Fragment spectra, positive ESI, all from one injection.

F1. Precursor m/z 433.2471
abundant: m/z 245.140 [C12H21O5+ (loss of C9H16O4)]	227.129 [C12H19O4+]	189.114 [C9H17O4+]	171.103 [C9H15O3+]	125.097 [C8H13O+]	97.102 [C7H13+]
less abundant: m/z 415.235 [C21H35O8+ (loss of H2O)]	397.225 [C21H33O7+ (loss of 2 H2O)]	246.143	228.133	153.092 [C9H13O2+]	135.081 [C9H11O+]	126.101	107.087 [C8H11+]	83.087 [C6H11+]
low abundance: m/z 416.240	172.106	143.108 [C8H15O2+]
Call: Best ion formula, uncertain: C21H37O9+. Retention 4.9 min.

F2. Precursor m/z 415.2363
abundant: m/z 415.236 [C21H35O8+ (precursor)]	227.129 [C12H19O4+ (loss of C9H16O4)]	171.103 [C9H15O3+]	125.097 [C8H13O+]	97.103 [C7H13+]
less abundant: m/z 371.241 [C20H35O6+ (loss of CO2)]	261.108	189.112 [C9H17O4+]	172.106	153.093 [C9H13O2+]	149.061 [C9H9O2+]	135.083	126.100	117.070 [C9H9+]	107.086 [C8H11+]	98.106	83.087 [C6H11+]	81.071 [C6H9+]
Call: Best ion formula, uncertain: C21H35O8+. Estimated probability 0.67. Retention 4.9 min.

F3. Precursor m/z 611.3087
abundant: m/z 611.308 [C29H48NaO12+ (precursor)]	423.202	398.244
less abundant: m/z 609.330	437.217	424.203	399.251 [C23H36NaO4+]	261.109 [C13H18NaO4+]	211.094 [C9H16NaO4+]	197.081	125.096 [C8H13O+]
low abundance: m/z 553.263	438.225	433.226	227.128	217.047 [C10H10NaO4+]	213.113 [C11H17O4+]	153.092 [C9H13O2+]
Call: Best ion formula, uncertain: C29H48NaO12+. Retention 5.7 min.

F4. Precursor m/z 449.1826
abundant: m/z 449.181 [C21H30NaO9+ (precursor)]
less abundant: m/z 447.241	333.096 [C15H18NaO7+ (loss of C6H12O2)]
low abundance: m/z 351.215	334.100	261.112	257.098 [C10H18NaO6+ (loss of C11H12O3)]	243.156 [C11H24NaO4+]	233.079	228.131	209.079 [C9H14NaO4+]	207.103 [C12H15O3+]	197.015	193.120 [C10H18NaO2+]	181.085	149.059	125.097 [C8H13O+]	105.035 [C7H5O+]
Call: Best ion formula, uncertain: C21H30NaO9+. A better scan would help confirm this. Estimated probability 0.68. Retention 5.1 min.

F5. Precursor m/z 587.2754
abundant: m/z 585.259	411.168 [C20H27O9+ (loss of C8H16O4)]	397.157	349.199 [C20H29O5+]	347.186 [C20H27O5+]	261.110	245.140 [C12H21O5+]	227.141 [C16H19O+]	209.130	169.102 [C13H13+]	147.082 [C10H11O+]	143.086 [C11H11+]	125.096 [C8H13O+]
less abundant: m/z 584.245	228.146	181.105	139.077 [C8H11O2+]	95.052
Call: Best ion formula, uncertain: C28H43O13+. This ion alone may not settle the call. Estimated probability 0.52. Retention 5.4 min.

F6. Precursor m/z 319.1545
abundant: m/z 319.154 [C18H23O5+ (precursor)]	197.117 [C11H17O3+ (loss of C7H6O2)]
less abundant: m/z 317.175	284.168	271.205	255.177	227.183	215.144 [C15H19O+ (loss of C3H4O4)]	215.024	171.117 [C13H15+ (loss of C5H8O5)]	160.992	159.117 [C12H15+ (loss of C6H8O5)]	159.082 [C11H11O+ (loss of C7H12O4)]	145.102 [C11H13+ (loss of C7H10O5)]	98.977	95.086 [C7H11+]	93.072 [C7H9+]	79.056 [C6H7+]
Call: Best ion formula, uncertain: C18H23O5+. Estimated probability 0.53. Retention 5.2 min.
Structure candidates for C18H22O5 [M+H]+, most likely first: CC1CC(=O)C2CC(=O)C3CC4OC(=O)C(C)C4C3C2(C)C1=O 0.07 | CC(=O)OC1C2C(CC(C)C3C=CC(=O)C31C)OC(=O)C21CC1 0.07 | something else 0.86

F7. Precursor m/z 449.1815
abundant: m/z 449.181 [C21H30NaO9+ (precursor)]	229.071	149.061 [C9H9O2+]	149.024 [C8H5O3+]
less abundant: m/z 447.240	327.145	261.145 [C14H22NaO3+ (loss of C7H8O6)]	233.078 [C11H14NaO4+]	227.130 [C12H19O4+]	150.064	105.035 [C7H5O+]
low abundance: m/z 447.167	328.147	261.109 [C13H18NaO4+ (loss of C8H12O5)]	241.144	185.118	149.096	125.097 [C8H13O+]
Call: Best ion formula, uncertain: C21H30NaO9+. Estimated probability 0.51. Retention 5.2 min.

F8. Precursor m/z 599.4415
abundant: m/z 597.324	596.319	365.137	175.135 [C9H19O3+]	117.092 [C6H13O2+]	115.077 [C6H11O2+]
less abundant: m/z 409.225	407.059	389.186	359.145	261.111 [C15H17O4+]	233.176 [C12H25O4+]	233.081 [C13H13O4+]	227.128 [C12H19O4+]	171.102 [C9H15O3+]	125.095	118.094	99.081 [C6H11O+]
Call: Likely PPG (10), CC(O)COC(C)COC(C)COC(C)COC(C)COC(C)COC(C)COC(C)COC(C)COC(C)CO or a close isomer (C30H62O11, [M+H]+). Class: Organooxygen compounds. Estimated probability 0.73. Retention 5.7 min.
Structure candidates for C30H62O11 [M+H]+, most likely first: PPG (10), CC(O)COC(C)COC(C)COC(C)COC(C)COC(C)COC(C)COC(C)COC(C)COC(C)CO 0.45 | CC(O)COC(C)COC(C)COC(C)COC(C)COCC(C)OCC(C)OCC(C)OCC(C)OCC(C)O 0.22 | something else 0.33

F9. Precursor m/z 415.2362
abundant: m/z 415.235 [C21H35O8+ (precursor)]	227.129 [C12H19O4+ (loss of C9H16O4)]	189.113 [C9H17O4+]	171.103 [C9H15O3+]	125.097 [C8H13O+]	107.087 [C8H11+]	97.102 [C7H13+]	83.087 [C6H11+]
less abundant: m/z 397.226 [C21H33O7+ (loss of H2O)]	228.133	153.091 [C9H13O2+]	143.108 [C8H15O2+]	135.081 [C9H11O+]	126.101	98.107	81.072 [C6H9+]	79.056 [C6H7+]
low abundance: m/z 371.244 [C20H35O6+ (loss of CO2)]
Call: Best ion formula, uncertain: C21H35O8+. Estimated probability 0.67. Retention 4.9 min.

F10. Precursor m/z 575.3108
abundant: m/z 401.220 [C20H33O8+ (loss of C8H14O4)]	387.205 [C19H31O8+ (loss of C9H16O4)]	383.208 [C20H31O7+ (loss of C8H16O5)]	337.107	261.112 [C15H17O4+]	227.129 [C12H19O4+]	213.113 [C11H17O4+]	171.102 [C9H15O3+]	157.087 [C8H13O3+]	125.097 [C8H13O+]
less abundant: m/z 539.292 [C28H43O10+ (loss of 2 H2O)]	415.235 [C21H35O8+ (loss of C7H12O4)]	369.195 [C19H29O7+]	245.140 [C12H21O5+]	199.096 [C10H15O4+]	189.113 [C9H17O4+]	175.098 [C8H15O4+]	139.076 [C8H11O2+]
Call: Best ion formula, uncertain: C28H47O12+. Retention 5.5 min.

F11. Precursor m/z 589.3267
abundant: m/z 571.316 [C29H47O11+ (loss of H2O)]	553.306 [C29H45O10+ (loss of 2 H2O)]	415.233 [C21H35O8+ (loss of C8H14O4)]	401.219 [C20H33O8+ (loss of C9H16O4)]	397.224 [C21H33O7+ (loss of C8H16O5)]	383.209 [C20H31O7+]	227.129 [C12H19O4+]	213.113 [C11H17O4+]	189.114 [C9H17O4+]	171.102 [C9H15O3+]	157.087 [C8H13O3+]	125.097 [C8H13O+]
less abundant: m/z 402.220	365.199 [C20H29O6+]	245.139 [C12H21O5+]	228.132	153.092 [C9H13O2+]	139.076 [C8H11O2+]
Call: Best ion formula, uncertain: C29H49O12+. Retention 5.7 min.

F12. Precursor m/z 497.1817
abundant: m/z 497.181 [C25H30NaO9+ (precursor)]	261.110
less abundant: m/z 277.070	233.080	129.054
low abundance: m/z 495.294	495.257	404.243	395.239	381.098 [C19H18NaO7+ (loss of C6H12O2)]	377.265	376.261	375.143	285.064 [C12H13O8+]	278.073	267.052 [C12H11O7+]	262.115	125.097 [C8H13O+]
Call: Likely formula C25H30O9 ([M+Na]+, ion C25H30NaO9+). Class: Benzene and substituted derivatives. A better scan would help confirm this. Estimated probability 0.86. Retention 5.6 min.

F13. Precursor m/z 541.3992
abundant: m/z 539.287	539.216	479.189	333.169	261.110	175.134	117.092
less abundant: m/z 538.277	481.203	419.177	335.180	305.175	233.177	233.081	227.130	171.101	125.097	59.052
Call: Tentatively PPG (9), CC(O)COC(C)COC(C)COC(C)COC(C)COC(C)COC(C)COC(C)COC(C)CO or a related isomer (C27H56O10, [M+H]+). Retention 5.3 min.

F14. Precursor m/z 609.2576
abundant: m/z 609.256 [C28H42NaO13+ (precursor)]	550.238	549.236	489.213	387.170 [C18H27O9+]	227.144
less abundant: m/z 490.216	429.189 [C22H30NaO7+ (loss of C6H12O6)]	369.167 [C20H26NaO5+]	309.150	287.165	261.114 [C15H17O4+]	228.148	169.102 [C13H13+]	143.086 [C11H11+]
low abundance: m/z 607.318	388.175	249.125 [C16H18NaO+]
Call: Likely formula C28H42O13 ([M+Na]+, ion C28H42NaO13+). A better scan would help confirm this. Estimated probability 0.84. Retention 5.3 min.

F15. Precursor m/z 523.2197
abundant: m/z 523.219 [C24H36NaO11+ (precursor)]	464.200	463.197	403.175	201.128 [C14H17O+]
less abundant: m/z 521.305	404.184	343.155 [C18H24NaO5+ (loss of C6H12O6)]	313.102	295.087	283.132	223.110	183.117 [C14H15+]	143.087 [C11H11+]	117.071 [C9H9+]
low abundance: m/z 521.240	344.158	159.117
Call: Likely formula C24H36O11 ([M+Na]+, ion C24H36NaO11+). A better scan would help confirm this. Estimated probability 0.80. Retention 5.1 min.

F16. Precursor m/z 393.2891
abundant: m/z 377.266	376.262 [C21H34N3O3+ (loss of NH3)]
less abundant: m/z 302.189	293.188 [C16H25N2O3+ (loss of C5H12N2)]	292.203 [C16H26N3O2+ (loss of C5H11NO)]	209.130 [C11H17N2O2+ (loss of C10H20N2O)]
Call: [M+NH4]+ of C21H33N3O3; best candidate, uncertain: CC(C)(C)C(=O)Nc1cc(NC(=O)C(C)(C)C)cc(NC(=O)C(C)(C)C)c1. Class: Benzene and substituted derivatives. Estimated probability 0.67. Retention 5.6 min.
Structure candidates for C21H33N3O3 [M+NH4]+, most likely first: CC(C)(C)C(=O)Nc1cc(NC(=O)C(C)(C)C)cc(NC(=O)C(C)(C)C)c1 0.67 | N-[3,5-bis(2-methylbutanoylamino)phenyl]-2-methylbutanamide, CCC(C)C(=O)Nc1cc(NC(=O)C(C)CC)cc(NC(=O)C(C)CC)c1 0.05 | something else 0.28

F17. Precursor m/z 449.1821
abundant: m/z 449.182 [C21H30NaO9+ (precursor)]	333.097 [C15H18NaO7+ (loss of C6H12O2)]
less abundant: m/z 334.101
low abundance: m/z 447.239	335.099	259.154	257.101	245.141 [C12H21O5+]	241.147 [C13H21O4+]	233.080	227.130 [C12H19O4+]	203.129 [C10H19O4+]	185.120	171.103 [C9H15O3+]	139.114	125.097 [C8H13O+]	121.103	97.102
Call: Best ion formula, uncertain: C21H30NaO9+. A better scan would help confirm this. Estimated probability 0.68. Retention 5.1 min.

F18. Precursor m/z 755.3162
abundant: m/z 755.315 [C34H52NaO17+ (precursor)]	695.294	635.273
less abundant: m/z 697.302	696.297	636.276	575.250 [C28H40NaO11+ (loss of C6H12O6)]	515.229	455.208	313.183 [C20H25O3+]	253.161 [C18H21O+]	195.118 [C15H15+]
low abundance: m/z 637.275	576.255	516.233	395.187	314.186	254.165
Call: Best ion formula, uncertain: C34H52NaO17+. Estimated probability 0.67. Retention 5.5 min.

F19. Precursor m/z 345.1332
abundant: m/z 345.131 [C19H21O6+ (precursor)]	241.237	240.234	163.077 [C10H11O2+ (loss of C9H10O4)]	105.034 [C7H5O+]
less abundant: m/z 343.198	215.022	197.013	179.002	169.014 [C7H5O5+ (loss of C12H16O)]	165.055 [C9H9O3+ (loss of C10H12O3)]	149.058 [C9H9O2+ (loss of C10H12O4)]	141.019 [C6H5O4+]	123.008	121.030 [C7H5O2+]	109.103 [C8H13+]	106.036	95.087 [C7H11+]
Call: Best ion formula, uncertain: C19H21O6+. A better scan would help confirm this. Estimated probability 0.71. Retention 5.2 min.

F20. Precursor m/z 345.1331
abundant: m/z 345.134 [C19H21O6+ (precursor)]	169.015 [C7H5O5+ (loss of C12H16O)]	163.075 [C10H11O2+ (loss of C9H10O4)]	159.031 [C6H7O5+ (loss of C13H14O)]	149.060 [C9H9O2+ (loss of C10H12O4)]	141.021	123.009	105.035 [C7H5O+]
less abundant: m/z 329.174	215.025	197.013	181.052 [C9H9O4+ (loss of C10H12O2)]	179.005	165.056 [C9H9O3+ (loss of C10H12O3)]	164.081	137.025 [C7H5O3+]	135.048	121.066 [C8H9O+]
Call: Best ion formula, uncertain: C19H21O6+. A better scan would help confirm this. Estimated probability 0.68. Retention 5.3 min.

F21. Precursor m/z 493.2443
abundant: m/z 493.244 [C24H38NaO9+ (precursor)]	305.137	249.110
less abundant: m/z 491.301	491.264	490.341	285.068	267.123	267.057	261.112	245.141 [C12H21O5+]	233.080	179.000	125.099
low abundance: m/z 490.299	305.109	249.045	215.021 [C8H7O7+]
Call: Likely formula C24H38O9 ([M+Na]+, ion C24H38NaO9+). A better scan would help confirm this. Estimated probability 0.76. Retention 5.3 min.

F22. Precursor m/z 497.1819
abundant: m/z 497.181 [C25H30NaO9+ (precursor)]	261.111	233.080
less abundant: m/z 381.096 [C19H18NaO7+ (loss of C6H12O2)]
low abundance: m/z 495.276	495.206	495.163	382.102	305.099 [C14H18NaO6+ (loss of C11H12O3)]	277.071	267.062	262.114	234.082	193.124 [C12H17O2+]	171.137	157.086 [C8H13O3+]	151.079	149.062 [C9H9O2+]
Call: Likely formula C25H30O9 ([M+Na]+, ion C25H30NaO9+). A better scan would help confirm this. Estimated probability 0.74. Retention 5.6 min.

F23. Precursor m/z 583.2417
abundant: m/z 583.241 [C26H40NaO13+ (precursor)]	524.223	523.219	463.197	403.177 [C20H28NaO7+ (loss of C6H12O6)]	201.129 [C14H17O+]	143.086 [C11H11+]
less abundant: m/z 464.199	404.179	343.154 [C18H24NaO5+]	283.133	261.152 [C16H21O3+]	183.118 [C14H15+]	159.118 [C12H15+]	95.050 [C6H7O+]
low abundance: m/z 525.224	202.132	131.087 [C10H11+]
Call: Best ion formula, uncertain: C26H40NaO13+. A better scan would help confirm this. Estimated probability 0.71. Retention 5.1 min.

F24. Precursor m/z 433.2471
abundant: m/z 245.140 [C12H21O5+ (loss of C9H16O4)]	227.129 [C12H19O4+]	189.113 [C9H17O4+]	171.103 [C9H15O3+]	125.097 [C8H13O+]	97.102 [C7H13+]
less abundant: m/z 415.236 [C21H35O8+ (loss of H2O)]	397.225 [C21H33O7+ (loss of 2 H2O)]	246.143	228.132	190.118	172.105	153.092 [C9H13O2+]	143.107 [C8H15O2+]	135.081 [C9H11O+]	126.101	107.087 [C8H11+]	83.087 [C6H11+]
Call: Best ion formula, uncertain: C21H37O9+. Retention 4.9 min.

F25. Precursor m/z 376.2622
abundant: m/z 376.262 [C21H34N3O3+ (precursor)]	302.188 [C17H24N3O2+ (loss of C4H10O)]	292.204	209.130 [C11H17N2O2+ (loss of C10H17NO)]
less abundant: m/z 303.192	293.189	275.177 [C16H23N2O2+ (*c1cc(NC(=O)C(C)(C)C)cc(NC(=O)C(C)(C)C)c1)]	218.130 [C12H16N3O+ (loss of C9H18O2)]
low abundance: m/z 358.249 [C21H32N3O2+ (loss of H2O)]	294.192	276.179	274.194 [C16H24N3O+ (loss of C5H10O2)]	219.115 [C12H15N2O2+ (loss of C9H19NO)]	210.131	208.145 [C11H18N3O+ (loss of C10H16O2)]	191.119 [C11H15N2O+ (loss of C10H19NO2)]	126.056 [C6H8NO2+]	125.072 [C6H9N2O+]
Call: [M+H]+ of C21H33N3O3, probably CC(C)(C)C(=O)Nc1cc(NC(=O)C(C)(C)C)cc(NC(=O)C(C)(C)C)c1. Class: Benzene and substituted derivatives. Estimated probability 0.71. Retention 5.6 min.
Structure candidates for C21H33N3O3 [M+H]+, most likely first: CC(C)(C)C(=O)Nc1cc(NC(=O)C(C)(C)C)cc(NC(=O)C(C)(C)C)c1 0.71 | something else 0.29

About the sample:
Mass spectrometer: maXis
Material: swab
Dose: low
Title: International Space Station Swab Testing - Maxis
